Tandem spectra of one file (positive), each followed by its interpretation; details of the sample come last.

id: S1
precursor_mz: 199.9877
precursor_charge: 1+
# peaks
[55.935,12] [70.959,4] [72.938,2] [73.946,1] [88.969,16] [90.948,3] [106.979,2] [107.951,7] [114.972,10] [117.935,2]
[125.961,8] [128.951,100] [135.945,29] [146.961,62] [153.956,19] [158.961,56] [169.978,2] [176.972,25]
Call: Likely inorganic or metal-containing ion. Estimated probability 0.80. RT = 897 s

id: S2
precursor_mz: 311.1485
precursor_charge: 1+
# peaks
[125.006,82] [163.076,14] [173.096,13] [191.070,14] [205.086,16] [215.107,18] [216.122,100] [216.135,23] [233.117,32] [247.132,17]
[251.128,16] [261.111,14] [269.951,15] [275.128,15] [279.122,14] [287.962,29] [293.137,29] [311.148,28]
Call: Likely formula C16H22O6 ([M+H]+, ion C16H23O6+). RT = 899 s

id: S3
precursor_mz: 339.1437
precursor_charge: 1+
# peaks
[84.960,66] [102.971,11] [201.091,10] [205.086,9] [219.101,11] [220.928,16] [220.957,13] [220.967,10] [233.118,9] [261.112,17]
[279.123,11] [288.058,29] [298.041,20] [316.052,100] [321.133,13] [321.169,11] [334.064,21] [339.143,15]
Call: Precursor loses H2O to 321.133, C2H4O2 to 279.123. No confident formula. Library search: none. RT = 899 s

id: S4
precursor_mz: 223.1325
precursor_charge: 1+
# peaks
[95.086,9] [C7H11+ (loss of C6H8O3)] [107.086,14] [C8H11+ (loss of C5H8O3)] [121.101,11] [C9H13+ (loss of C4H6O3)] [135.080,20] [C9H11O+ (loss of C4H8O2)] [145.101,9] [C11H13+ (loss of C2H6O3)] [149.023,100] [149.060,15] [C9H9O2+ (loss of C4H10O)] [149.096,18] [C10H13O+ (loss of C3H6O2)] [163.075,25] [C10H11O2+ (loss of C3H8O)] [163.112,29] [C11H15O+ (loss of C2H4O2)]
[165.091,10] [C10H13O2+ (loss of C3H6O)] [177.054,34] [177.091,13] [C11H13O2+ (loss of C2H6O)] [177.127,13] [C12H17O+ (loss of CH2O2)] [191.070,11] [199.996,13] [205.122,23] [C13H17O2+ (loss of H2O)] [223.133,61] [precursor]
Call: Likely formula C13H18O3 ([M+H]+, ion C13H19O3+). Estimated probability 0.76. RT = 901 s

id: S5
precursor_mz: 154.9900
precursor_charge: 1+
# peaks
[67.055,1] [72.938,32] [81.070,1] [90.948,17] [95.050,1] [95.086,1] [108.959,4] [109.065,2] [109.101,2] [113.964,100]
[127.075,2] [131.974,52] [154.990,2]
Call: Likely inorganic or metal-containing ion. Estimated probability 0.80. RT = 902 s

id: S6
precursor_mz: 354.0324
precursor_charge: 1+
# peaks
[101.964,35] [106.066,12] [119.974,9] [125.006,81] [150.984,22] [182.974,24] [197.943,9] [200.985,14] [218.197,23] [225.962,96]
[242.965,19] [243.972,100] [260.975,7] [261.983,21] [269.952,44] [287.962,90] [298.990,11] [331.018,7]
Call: Likely inorganic or metal-containing ion. Estimated probability 0.80. RT = 902 s

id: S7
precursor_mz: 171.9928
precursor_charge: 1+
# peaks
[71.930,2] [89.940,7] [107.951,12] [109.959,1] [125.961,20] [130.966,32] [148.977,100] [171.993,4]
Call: Likely inorganic or metal-containing ion. Estimated probability 0.80. RT = 906 s

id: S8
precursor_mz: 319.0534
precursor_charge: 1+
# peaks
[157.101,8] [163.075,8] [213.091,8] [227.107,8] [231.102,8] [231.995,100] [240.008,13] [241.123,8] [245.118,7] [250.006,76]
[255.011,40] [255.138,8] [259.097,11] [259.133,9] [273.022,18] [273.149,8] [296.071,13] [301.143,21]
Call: No confident formula. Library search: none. RT = 907 s

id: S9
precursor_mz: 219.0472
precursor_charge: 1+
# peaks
[53.039,11] [C4H5+ (loss of C8H6O2S)] [95.050,55] [C6H7O+ (loss of C6H4OS)] [105.045,15] [131.086,8] [C10H11+ (loss of C2O2S)] [141.000,73] [C6H5O2S+ (loss of C6H6)] [145.065,6] [C10H9O+ (loss of C2H2OS)] [145.101,9] [157.101,7] [159.080,11] [C11H11O+ (loss of COS)] [159.117,9]
[173.096,13] [173.132,6] [175.112,11] [177.091,8] [177.967,9] [191.107,9] [201.091,16] [219.047,100] [precursor]
Call: [M+H]+ of C12H10O2S; best candidate, uncertain: Diphenylsulfone, O=S(=O)(c1ccccc1)c1ccccc1. Class: Benzene and substituted derivatives. Estimated probability 0.64. RT = 908 s.
Chance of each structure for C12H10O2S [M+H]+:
  0.64 Diphenylsulfone, O=S(=O)(c1ccccc1)c1ccccc1
  0.36 not listed

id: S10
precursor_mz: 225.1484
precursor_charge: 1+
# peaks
[95.049,26] [C6H7O+ (loss of C7H14O2)] [100.112,29] [109.102,33] [C8H13+ (loss of C5H8O3)] [119.086,30] [C9H11+ (loss of C4H10O3)] [123.081,29] [C8H11O+ (loss of C5H10O2)] [137.096,24] [C9H13O+ (loss of C4H8O2)] [147.117,25] [C11H15+ (loss of C2H6O3)] [151.075,24] [C9H11O2+ (loss of C4H10O)] [151.112,24] [C10H15O+ (loss of C3H6O2)] [165.055,25]
[165.091,83] [C10H13O2+ (loss of C3H8O)] [179.107,44] [C11H15O2+ (loss of C2H6O)] [193.086,35] [193.122,32] [C12H17O2+ (loss of CH4O)] [207.102,48] [207.138,36] [C13H19O2+ (loss of H2O)] [220.932,38] [225.148,100] [precursor]
Call: Likely formula C13H20O3 ([M+H]+, ion C13H21O3+). Estimated probability 0.78. RT = 908 s

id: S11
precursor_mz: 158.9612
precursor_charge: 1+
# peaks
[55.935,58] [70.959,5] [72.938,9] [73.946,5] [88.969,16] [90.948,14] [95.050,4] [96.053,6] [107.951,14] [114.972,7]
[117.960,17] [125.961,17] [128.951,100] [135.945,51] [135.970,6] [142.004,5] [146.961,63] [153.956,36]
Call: Likely inorganic or metal-containing ion. Estimated probability 0.80. RT = 909 s

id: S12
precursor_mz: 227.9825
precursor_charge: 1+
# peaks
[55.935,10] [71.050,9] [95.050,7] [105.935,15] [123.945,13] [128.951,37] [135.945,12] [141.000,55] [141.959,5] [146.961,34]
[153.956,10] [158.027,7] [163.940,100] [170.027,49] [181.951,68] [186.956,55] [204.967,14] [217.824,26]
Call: Likely inorganic or metal-containing ion. Estimated probability 0.80. RT = 910 s

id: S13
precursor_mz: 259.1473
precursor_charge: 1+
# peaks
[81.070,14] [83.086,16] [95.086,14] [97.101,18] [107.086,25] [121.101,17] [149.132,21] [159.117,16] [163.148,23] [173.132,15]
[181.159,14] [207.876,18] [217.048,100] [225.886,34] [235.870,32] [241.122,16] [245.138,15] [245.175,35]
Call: By mass alone: 159.117 C12H15+, 149.132 C11H17+, 121.101 C9H13+, 107.086 C8H11+, 97.101 C7H13+, 95.086 C7H11+, 83.086 C6H11+, 81.070 C6H9+. No confident formula. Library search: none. RT = 912 s

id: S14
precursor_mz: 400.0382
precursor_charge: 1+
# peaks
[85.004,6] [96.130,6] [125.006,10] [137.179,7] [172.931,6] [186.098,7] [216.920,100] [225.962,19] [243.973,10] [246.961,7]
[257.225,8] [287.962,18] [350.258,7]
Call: Likely inorganic or metal-containing ion. This scan alone may not settle the call. Estimated probability 0.78. RT = 913 s

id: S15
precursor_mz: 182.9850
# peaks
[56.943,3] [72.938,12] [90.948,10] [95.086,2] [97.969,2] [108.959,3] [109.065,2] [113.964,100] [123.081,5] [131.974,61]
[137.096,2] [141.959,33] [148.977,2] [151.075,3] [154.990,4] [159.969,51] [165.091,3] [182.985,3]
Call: Likely inorganic or metal-containing ion. Estimated probability 0.80. RT = 915 s

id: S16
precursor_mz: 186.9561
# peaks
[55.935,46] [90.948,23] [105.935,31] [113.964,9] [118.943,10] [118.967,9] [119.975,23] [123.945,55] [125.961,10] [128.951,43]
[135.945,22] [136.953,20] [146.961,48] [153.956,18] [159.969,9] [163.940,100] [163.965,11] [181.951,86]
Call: Likely inorganic or metal-containing ion. Estimated probability 0.80. RT = 916 s

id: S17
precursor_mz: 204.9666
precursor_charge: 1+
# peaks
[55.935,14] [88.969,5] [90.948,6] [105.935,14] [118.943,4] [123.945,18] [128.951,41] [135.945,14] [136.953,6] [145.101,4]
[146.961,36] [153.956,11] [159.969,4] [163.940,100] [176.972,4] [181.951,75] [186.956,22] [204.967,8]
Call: Likely inorganic or metal-containing ion. Estimated probability 0.80. RT = 916 s

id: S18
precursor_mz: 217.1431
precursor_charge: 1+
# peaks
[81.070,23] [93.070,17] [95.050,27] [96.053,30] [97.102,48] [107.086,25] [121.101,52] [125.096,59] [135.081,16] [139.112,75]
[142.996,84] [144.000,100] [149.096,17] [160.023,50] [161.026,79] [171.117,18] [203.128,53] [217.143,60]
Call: By mass alone: 139.112 C9H15O+, 125.096 C8H13O+, 97.102 C7H13+, 81.070 C6H9+. No confident formula. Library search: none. RT = 918 s

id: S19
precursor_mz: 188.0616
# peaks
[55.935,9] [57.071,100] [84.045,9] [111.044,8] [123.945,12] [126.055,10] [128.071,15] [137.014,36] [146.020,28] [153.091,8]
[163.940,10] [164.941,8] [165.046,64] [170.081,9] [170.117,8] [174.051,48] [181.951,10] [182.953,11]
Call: By mass alone: 128.071 C6H10NO2+, 126.055 C6H8NO2+, 111.044 C6H7O2+. No confident formula. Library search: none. RT = 919 s

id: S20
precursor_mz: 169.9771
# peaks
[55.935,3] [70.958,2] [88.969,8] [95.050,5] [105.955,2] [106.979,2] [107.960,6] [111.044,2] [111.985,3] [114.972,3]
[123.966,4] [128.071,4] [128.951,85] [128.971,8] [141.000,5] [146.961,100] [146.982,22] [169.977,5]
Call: Likely inorganic or metal-containing ion. Estimated probability 0.80. RT = 919 s

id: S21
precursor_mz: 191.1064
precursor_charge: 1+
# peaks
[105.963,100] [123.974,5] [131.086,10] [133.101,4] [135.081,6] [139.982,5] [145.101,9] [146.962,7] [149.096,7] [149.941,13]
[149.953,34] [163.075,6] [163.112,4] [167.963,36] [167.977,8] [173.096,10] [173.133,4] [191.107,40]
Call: Best ion formula, uncertain: C12H15O2+. Some main peaks are unassigned, so the spectrum may be mixed. RT = 923 s

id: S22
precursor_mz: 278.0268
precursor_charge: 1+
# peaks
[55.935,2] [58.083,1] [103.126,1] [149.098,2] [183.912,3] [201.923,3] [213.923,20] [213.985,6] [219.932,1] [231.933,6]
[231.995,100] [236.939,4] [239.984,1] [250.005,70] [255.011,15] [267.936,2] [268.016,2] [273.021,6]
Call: Likely metal adduct ion. Estimated probability 0.59. RT = 924 s

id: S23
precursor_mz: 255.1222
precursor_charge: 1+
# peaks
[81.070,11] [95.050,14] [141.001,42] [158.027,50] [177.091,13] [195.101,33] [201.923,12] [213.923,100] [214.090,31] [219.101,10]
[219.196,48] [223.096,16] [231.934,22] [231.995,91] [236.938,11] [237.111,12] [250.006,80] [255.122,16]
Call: Precursor loses H2O to 237.111, CH4O to 223.096, C2H4O2 to 195.101. By mass alone: 95.050 C6H7O+, 81.070 C6H9+. No confident formula. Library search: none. RT = 925 s

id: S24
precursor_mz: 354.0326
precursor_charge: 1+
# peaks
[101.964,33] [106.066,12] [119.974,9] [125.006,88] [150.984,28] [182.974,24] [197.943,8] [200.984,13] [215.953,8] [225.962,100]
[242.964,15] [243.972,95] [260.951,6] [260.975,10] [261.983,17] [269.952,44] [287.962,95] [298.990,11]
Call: Likely inorganic or metal-containing ion. Estimated probability 0.80. RT = 927 s

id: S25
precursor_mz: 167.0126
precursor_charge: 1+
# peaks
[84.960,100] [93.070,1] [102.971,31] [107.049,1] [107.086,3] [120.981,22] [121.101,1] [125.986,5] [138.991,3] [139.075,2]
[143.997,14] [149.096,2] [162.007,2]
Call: Likely inorganic or metal-containing ion. Estimated probability 0.80. RT = 929 s

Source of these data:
Source given for the study: environmental samples
Sample metadata: material: algae extract 15% in marine DOM; extract: PPL solid-phase extraction; method: laboratory 8
Data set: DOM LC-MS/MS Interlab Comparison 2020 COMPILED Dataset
